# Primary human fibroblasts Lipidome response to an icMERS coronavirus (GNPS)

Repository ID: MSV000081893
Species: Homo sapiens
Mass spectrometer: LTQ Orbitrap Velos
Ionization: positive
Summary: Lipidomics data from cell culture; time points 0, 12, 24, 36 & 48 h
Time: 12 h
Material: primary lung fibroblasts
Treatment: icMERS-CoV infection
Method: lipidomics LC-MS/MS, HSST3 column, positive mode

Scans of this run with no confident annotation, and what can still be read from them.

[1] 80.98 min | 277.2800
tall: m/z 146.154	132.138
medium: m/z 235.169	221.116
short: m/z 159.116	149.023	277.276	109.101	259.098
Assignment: No formula scored well. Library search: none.

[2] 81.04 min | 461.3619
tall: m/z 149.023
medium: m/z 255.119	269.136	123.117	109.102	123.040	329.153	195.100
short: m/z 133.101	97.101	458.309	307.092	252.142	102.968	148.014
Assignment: Likely formula C29H48O4 ([M+H]+, ion C29H49O4+). This scan alone may not settle the call. Estimated probability 0.72.
Peak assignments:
97.101: C7H13+
109.102: C8H13+
123.117: C9H15+
133.101: C10H13+
149.023: C8H5O3+

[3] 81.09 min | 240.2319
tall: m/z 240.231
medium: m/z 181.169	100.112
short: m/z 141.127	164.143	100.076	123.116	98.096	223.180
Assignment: Ion formula probably C15H30NO+. Estimated probability 0.64.
Peak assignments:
98.096: C6H12N+
100.076: C5H10NO+
100.112: C6H14N+
123.116: C9H15+
141.127: C9H17O+ loss of C6H13N
240.231: C15H30NO+ precursor

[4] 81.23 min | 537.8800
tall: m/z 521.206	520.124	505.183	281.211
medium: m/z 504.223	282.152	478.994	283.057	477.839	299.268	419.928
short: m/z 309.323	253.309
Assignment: Reads as inorganic or metal-containing ion. This scan alone may not settle the call. Estimated probability 0.78.

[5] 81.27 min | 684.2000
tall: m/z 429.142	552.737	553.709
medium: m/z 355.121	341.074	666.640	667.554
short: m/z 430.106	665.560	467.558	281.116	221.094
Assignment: Reads as siloxane background ion. This scan alone may not settle the call. Estimated probability 0.93.

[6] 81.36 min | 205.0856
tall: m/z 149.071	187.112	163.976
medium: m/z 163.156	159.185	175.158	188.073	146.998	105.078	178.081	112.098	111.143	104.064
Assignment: Ion formula probably C12H13O3+. This scan alone may not settle the call. Some main peaks are unassigned, so the spectrum may be mixed.

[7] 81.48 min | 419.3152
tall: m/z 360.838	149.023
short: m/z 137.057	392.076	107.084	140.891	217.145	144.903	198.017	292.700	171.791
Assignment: Likely formula C26H42O4 ([M+H]+, ion C26H43O4+).

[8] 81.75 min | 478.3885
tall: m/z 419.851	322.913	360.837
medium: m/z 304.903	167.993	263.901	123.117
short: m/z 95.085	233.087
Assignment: Ion formula probably C29H52NO4+. This scan alone may not settle the call. Some main peaks are unassigned, so the spectrum may be mixed.
